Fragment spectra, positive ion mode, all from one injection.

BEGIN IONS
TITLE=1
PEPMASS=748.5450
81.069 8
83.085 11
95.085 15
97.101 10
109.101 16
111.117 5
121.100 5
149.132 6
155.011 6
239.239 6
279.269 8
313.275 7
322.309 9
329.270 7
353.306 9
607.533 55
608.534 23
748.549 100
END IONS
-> Composition C40H79NO9P+; not identified further. (p = 0.93). Eluted at 19.2 min.
Peak formulas, by exact mass: 81.069 = C6H9+; 83.085 = C6H11+; 95.085 = C7H11+; 97.101 = C7H13+; 109.101 = C8H13+; 111.117 = C8H15+; 121.100 = C9H13+; 149.132 = C11H17+; 313.275 = C22H35N+•; 322.309 = C21H40NO+; 329.270 = C22H35NO+•; 353.306 = C25H39N+•; 748.549 = precursor

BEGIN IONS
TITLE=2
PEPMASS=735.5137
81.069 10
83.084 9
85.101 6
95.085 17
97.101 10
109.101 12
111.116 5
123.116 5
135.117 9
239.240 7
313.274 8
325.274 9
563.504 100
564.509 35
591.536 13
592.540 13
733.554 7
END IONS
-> Composition C39H76O10P+; not identified further. Eluted at 17.8 min.

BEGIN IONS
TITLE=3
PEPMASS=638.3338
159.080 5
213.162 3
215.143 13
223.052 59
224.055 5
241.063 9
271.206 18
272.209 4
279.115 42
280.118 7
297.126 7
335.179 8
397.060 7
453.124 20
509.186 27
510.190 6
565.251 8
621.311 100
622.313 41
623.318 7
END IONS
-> Best ion formula, uncertain: C33H54NO7P2+. (p = 0.67). Eluted at 18.2 min.
Possible structures for C33H50O7P2 [M+NH4]+ (probability): CC(C)(C)c1ccc(OP2OCC3(CO2)COP(=O)(Oc2ccc(C(C)(C)C)cc2C(C)(C)C)OC3)c(C(C)(C)C)c1 45%; not listed 55%
Peak formulas, by exact mass: 159.080 = C11H11O+; 215.143 = C15H19O+; 279.115 = C22H15+; 297.126 = C22H17O+; 335.179 = C26H23+; 397.060 = C17H19O7P2+; 621.311 = C33H51O7P2+

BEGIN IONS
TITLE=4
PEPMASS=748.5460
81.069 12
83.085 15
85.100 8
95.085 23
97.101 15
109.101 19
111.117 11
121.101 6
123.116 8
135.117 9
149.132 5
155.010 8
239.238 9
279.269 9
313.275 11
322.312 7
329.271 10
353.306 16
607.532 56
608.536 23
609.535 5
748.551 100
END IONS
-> Formula candidates: C47H74NO6+, score 0.26. Low-mass fragments fit 149.132 C11H17+, 123.116 C9H15+, 121.101 C9H13+, 111.117 C8H15+, 109.101 C8H13+, 97.101 C7H13+, 95.085 C7H11+, 85.100 C6H13+, 83.085 C6H11+, 81.069 C6H9+. Eluted at 17.6 min.

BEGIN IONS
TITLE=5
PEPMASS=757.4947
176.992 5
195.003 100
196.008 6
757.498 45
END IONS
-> Best ion formula, uncertain: C39H75NaO10P+. This scan alone may not settle the call. Eluted at 20.0 min.

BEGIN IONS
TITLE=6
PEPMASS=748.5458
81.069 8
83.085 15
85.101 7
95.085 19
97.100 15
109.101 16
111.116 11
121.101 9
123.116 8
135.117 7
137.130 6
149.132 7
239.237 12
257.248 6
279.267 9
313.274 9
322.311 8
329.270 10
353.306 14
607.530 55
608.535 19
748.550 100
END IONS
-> Formula candidates: C40H79NO9P+, score 0.61; C47H74NO6+, score 0.28. The first would be C40H78NO9P as [M+H]+. Assuming C40H79NO9P+: main product ions: 607.530 C38H71O5+, 322.311 C21H40NO+, 313.274 C19H37O3+, 279.267 C19H35O+, 257.248 C16H33O2+, 239.237 C16H31O+, 149.132 C11H17+, 135.117 C10H15+, 123.116 C9H15+, 121.101 C9H13+, 111.116 C8H15+, 109.101 C8H13+, 97.100 C7H13+, 95.085 C7H11+, 85.101 C6H13+, 83.085 C6H11+, 81.069 C6H9+. Precursor loses C2H8NO4P to 607.530. Eluted at 18.7 min.

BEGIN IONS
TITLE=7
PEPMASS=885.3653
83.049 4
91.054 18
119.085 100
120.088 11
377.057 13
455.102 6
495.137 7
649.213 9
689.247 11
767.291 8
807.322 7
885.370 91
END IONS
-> Low-mass fragments fit 119.085 C9H11+, 91.054 C7H7+. Eluted at 18.0 min.

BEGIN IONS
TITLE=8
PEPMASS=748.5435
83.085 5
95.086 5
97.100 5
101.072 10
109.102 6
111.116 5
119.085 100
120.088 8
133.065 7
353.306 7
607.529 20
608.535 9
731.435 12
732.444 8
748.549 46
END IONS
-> Best ion formula, uncertain: C40H79NO9P+. This scan alone may not settle the call. (p = 0.81). Eluted at 19.4 min.
Peak formulas, by exact mass: 83.085 = C6H11+; 95.086 = C7H11+; 97.100 = C7H13+; 111.116 = C8H15+; 119.085 = C9H11+; 133.065 = C9H9O+; 607.529 = C38H71O5+; 748.549 = precursor

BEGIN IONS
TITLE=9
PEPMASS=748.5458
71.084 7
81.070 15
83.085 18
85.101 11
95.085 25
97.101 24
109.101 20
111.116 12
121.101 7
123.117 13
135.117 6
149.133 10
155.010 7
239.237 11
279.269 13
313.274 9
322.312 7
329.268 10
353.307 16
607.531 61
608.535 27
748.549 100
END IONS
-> Composition C40H79NO9P+; not identified further. (p = 0.93). Eluted at 18.4 min.
Peak formulas, by exact mass: 71.084 = C5H11+; 81.070 = C6H9+; 83.085 = C6H11+; 85.101 = C6H13+; 95.085 = C7H11+; 97.101 = C7H13+; 109.101 = C8H13+; 111.116 = C8H15+; 121.101 = C9H13+; 123.117 = C9H15+; 135.117 = C10H15+; 149.133 = C11H17+; 155.010 = C3H8O5P+; 239.237 = C16H31O+; 313.274 = C22H35N+•; 329.268 = C19H37O4+; 353.307 = C25H39N+•; 748.549 = precursor

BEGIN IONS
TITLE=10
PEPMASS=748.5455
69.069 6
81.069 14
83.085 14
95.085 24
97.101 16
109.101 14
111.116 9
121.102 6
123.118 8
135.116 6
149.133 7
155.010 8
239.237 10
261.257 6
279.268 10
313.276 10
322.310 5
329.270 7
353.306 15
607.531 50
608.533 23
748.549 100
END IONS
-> Composition C40H79NO9P+; not identified further. Likely class: Glycerophospholipids. (p = 0.93). Eluted at 18.9 min.
Peak formulas, by exact mass: 69.069 = C5H9+; 81.069 = C6H9+; 83.085 = C6H11+; 95.085 = C7H11+; 97.101 = C7H13+; 109.101 = C8H13+; 111.116 = C8H15+; 121.102 = C9H13+; 135.116 = C10H15+; 149.133 = C11H17+; 155.010 = C3H8O5P+; 239.237 = C16H31O+; 261.257 = C19H33+; 279.268 = C19H35O+; 313.276 = C22H35N+•; 322.310 = C21H40NO+; 329.270 = C22H35NO+•; 353.306 = C25H39N+•; 748.549 = precursor

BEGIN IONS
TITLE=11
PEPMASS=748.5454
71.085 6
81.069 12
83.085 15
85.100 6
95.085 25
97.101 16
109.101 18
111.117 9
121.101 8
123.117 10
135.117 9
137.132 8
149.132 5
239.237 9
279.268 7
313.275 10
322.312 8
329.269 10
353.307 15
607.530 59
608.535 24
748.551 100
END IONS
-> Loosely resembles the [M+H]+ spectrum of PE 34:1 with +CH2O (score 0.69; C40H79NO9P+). Formula candidates: C40H79NO9P+, score 0.54; C47H74NO6+, score 0.17. The first would be C40H78NO9P as [M+H]+. Assuming C40H79NO9P+: assigned ions: 279.268 C19H35O+, 149.132 C11H17+, 137.132 C10H17+, 135.117 C10H15+, 123.117 C9H15+, 121.101 C9H13+, 111.117 C8H15+, 109.101 C8H13+, 97.101 C7H13+, 95.085 C7H11+, 85.100 C6H13+, 83.085 C6H11+, 81.069 C6H9+, 71.085 C5H11+. Precursor loses C2H8NO4P to 607.530. Eluted at 18.7 min.

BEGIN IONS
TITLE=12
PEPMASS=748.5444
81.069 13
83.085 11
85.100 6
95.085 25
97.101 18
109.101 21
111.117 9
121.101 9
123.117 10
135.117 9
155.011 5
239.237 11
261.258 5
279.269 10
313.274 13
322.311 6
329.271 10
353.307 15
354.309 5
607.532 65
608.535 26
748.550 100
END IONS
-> Composition C40H79NO9P+; not identified further. Likely class: Glycerophospholipids. (p = 0.93). Eluted at 17.7 min.
Peak formulas, by exact mass: 81.069 = C6H9+; 83.085 = C6H11+; 85.100 = C6H13+; 95.085 = C7H11+; 97.101 = C7H13+; 109.101 = C8H13+; 111.117 = C8H15+; 121.101 = C9H13+; 123.117 = C9H15+; 135.117 = C10H15+; 313.274 = C19H37O3+; 329.271 = C22H35NO+•; 353.307 = C25H39N+•; 748.550 = precursor

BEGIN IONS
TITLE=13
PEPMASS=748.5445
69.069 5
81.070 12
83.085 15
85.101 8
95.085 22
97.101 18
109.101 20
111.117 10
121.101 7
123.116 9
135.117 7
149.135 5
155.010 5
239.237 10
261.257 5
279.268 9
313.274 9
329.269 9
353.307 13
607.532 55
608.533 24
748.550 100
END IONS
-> Composition C40H79NO9P+; not identified further. Likely class: Glycerophospholipids. (p = 0.93). Eluted at 17.9 min.
Peak formulas, by exact mass: 69.069 = C5H9+; 81.070 = C6H9+; 83.085 = C6H11+; 85.101 = C6H13+; 95.085 = C7H11+; 97.101 = C7H13+; 109.101 = C8H13+; 111.117 = C8H15+; 121.101 = C9H13+; 123.116 = C9H15+; 155.010 = C3H8O5P+; 239.237 = C16H31O+; 261.257 = C19H33+; 279.268 = C19H35O+; 313.274 = C22H35N+•; 329.269 = C19H37O4+; 353.307 = C25H39N+•; 748.550 = precursor

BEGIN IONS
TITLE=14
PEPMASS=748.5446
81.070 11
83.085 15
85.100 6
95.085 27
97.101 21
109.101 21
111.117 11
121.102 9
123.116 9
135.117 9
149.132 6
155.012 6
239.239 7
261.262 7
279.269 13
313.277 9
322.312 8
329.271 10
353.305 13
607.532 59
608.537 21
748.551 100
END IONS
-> Low-mass fragments fit 149.132 C11H17+, 135.117 C10H15+, 123.116 C9H15+, 111.117 C8H15+, 109.101 C8H13+, 97.101 C7H13+, 95.085 C7H11+, 85.100 C6H13+, 83.085 C6H11+, 81.070 C6H9+. Eluted at 17.4 min.

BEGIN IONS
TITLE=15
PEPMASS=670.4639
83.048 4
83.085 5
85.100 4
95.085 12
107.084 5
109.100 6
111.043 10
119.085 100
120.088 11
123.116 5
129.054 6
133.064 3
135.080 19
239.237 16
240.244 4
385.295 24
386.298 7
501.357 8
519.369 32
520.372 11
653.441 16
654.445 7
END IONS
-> Best ion formula, uncertain: C40H64NO7+. (p = 0.70). Eluted at 19.2 min.
Peak formulas, by exact mass: 83.085 = C6H11+; 95.085 = C7H11+; 107.084 = C8H11+; 109.100 = C8H13+; 111.043 = C6H7O2+; 119.085 = C9H11+; 123.116 = C9H15+; 129.054 = C6H9O3+; 135.080 = C9H11O+; 239.237 = C16H31O+; 501.357 = C31H49O5+; 519.369 = C34H49NO3+•; 653.441 = C40H61O7+

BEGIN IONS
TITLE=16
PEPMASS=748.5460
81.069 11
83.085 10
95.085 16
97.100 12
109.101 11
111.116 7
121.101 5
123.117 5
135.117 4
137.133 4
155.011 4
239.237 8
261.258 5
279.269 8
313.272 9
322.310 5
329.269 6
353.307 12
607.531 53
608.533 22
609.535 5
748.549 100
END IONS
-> Composition C40H79NO9P+; not identified further. Likely class: Glycerophospholipids. (p = 0.93). Eluted at 18.2 min.
Peak formulas, by exact mass: 81.069 = C6H9+; 83.085 = C6H11+; 95.085 = C7H11+; 97.100 = C7H13+; 109.101 = C8H13+; 111.116 = C8H15+; 121.101 = C9H13+; 123.117 = C9H15+; 135.117 = C10H15+; 137.133 = C10H17+; 239.237 = C16H31O+; 261.258 = C19H33+; 313.272 = C19H37O3+; 322.310 = C21H40NO+; 329.269 = C19H37O4+; 353.307 = C25H39N+•; 748.549 = precursor

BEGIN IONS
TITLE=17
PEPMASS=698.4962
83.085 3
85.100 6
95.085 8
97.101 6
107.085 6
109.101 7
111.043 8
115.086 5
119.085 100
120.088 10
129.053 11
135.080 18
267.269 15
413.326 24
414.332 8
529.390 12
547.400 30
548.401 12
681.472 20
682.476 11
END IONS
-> Best ion formula, uncertain: C42H68NO7+. (p = 0.64). Eluted at 20.0 min.
Peak formulas, by exact mass: 85.100 = C6H13+; 95.085 = C7H11+; 97.101 = C7H13+; 107.085 = C8H11+; 109.101 = C8H13+; 111.043 = C6H7O2+; 119.085 = C9H11+; 129.053 = C6H9O3+; 135.080 = C9H11O+; 413.326 = C24H45O5+; 681.472 = C42H65O7+; 682.476 = C42H66O7+•

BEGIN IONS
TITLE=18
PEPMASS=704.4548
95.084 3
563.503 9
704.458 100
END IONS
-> Best ion formula, uncertain: C42H64NaO7+. The selected precursor is its M+1 isotope peak. Eluted at 20.2 min.

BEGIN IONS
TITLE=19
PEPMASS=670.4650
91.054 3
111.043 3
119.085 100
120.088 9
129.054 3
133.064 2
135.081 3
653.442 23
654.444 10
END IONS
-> Best ion formula, uncertain: C40H64NO7+. (p = 0.77). Eluted at 19.5 min.
Peak formulas, by exact mass: 119.085 = C9H11+

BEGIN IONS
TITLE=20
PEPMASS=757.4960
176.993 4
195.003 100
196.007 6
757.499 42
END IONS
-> Best ion formula, uncertain: C39H75NaO10P+. This scan alone may not settle the call. Eluted at 18.2 min.

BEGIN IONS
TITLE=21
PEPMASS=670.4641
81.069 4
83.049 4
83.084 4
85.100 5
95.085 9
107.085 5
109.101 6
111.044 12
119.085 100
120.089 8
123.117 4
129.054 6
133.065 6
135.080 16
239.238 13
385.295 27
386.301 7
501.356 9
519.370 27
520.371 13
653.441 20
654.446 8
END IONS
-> Best ion formula, uncertain: C40H64NO7+. (p = 0.70). Eluted at 19.3 min.
Peak formulas, by exact mass: 81.069 = C6H9+; 83.049 = C5H7O+; 85.100 = C6H13+; 95.085 = C7H11+; 107.085 = C8H11+; 109.101 = C8H13+; 111.044 = C6H7O2+; 119.085 = C9H11+; 123.117 = C9H15+; 129.054 = C6H9O3+; 133.065 = C9H9O+; 135.080 = C9H11O+; 501.356 = C31H49O5+; 519.370 = C34H49NO3+•; 653.441 = C40H61O7+

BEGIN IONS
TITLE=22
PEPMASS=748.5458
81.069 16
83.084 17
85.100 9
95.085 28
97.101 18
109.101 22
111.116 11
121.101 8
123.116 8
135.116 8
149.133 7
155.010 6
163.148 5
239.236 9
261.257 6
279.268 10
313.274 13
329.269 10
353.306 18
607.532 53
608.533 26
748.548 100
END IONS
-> Composition C40H79NO9P+; not identified further. (p = 0.93). Eluted at 18.9 min.
Peak formulas, by exact mass: 81.069 = C6H9+; 83.084 = C6H11+; 85.100 = C6H13+; 95.085 = C7H11+; 97.101 = C7H13+; 109.101 = C8H13+; 111.116 = C8H15+; 121.101 = C9H13+; 123.116 = C9H15+; 135.116 = C10H15+; 155.010 = C3H8O5P+; 163.148 = C12H19+; 239.236 = C16H31O+; 261.257 = C19H33+; 279.268 = C19H35O+; 313.274 = C19H37O3+; 329.269 = C22H35NO+•; 353.306 = C25H39N+•; 748.548 = precursor

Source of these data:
Species: Burkholderia
Instrument: impact
Sample metadata: medium: LB; strain: Burkholderia dolosa AU0645; time: 24 h; extract: solid-phase extraction
Data set: Burkholderia trimethoprim LB
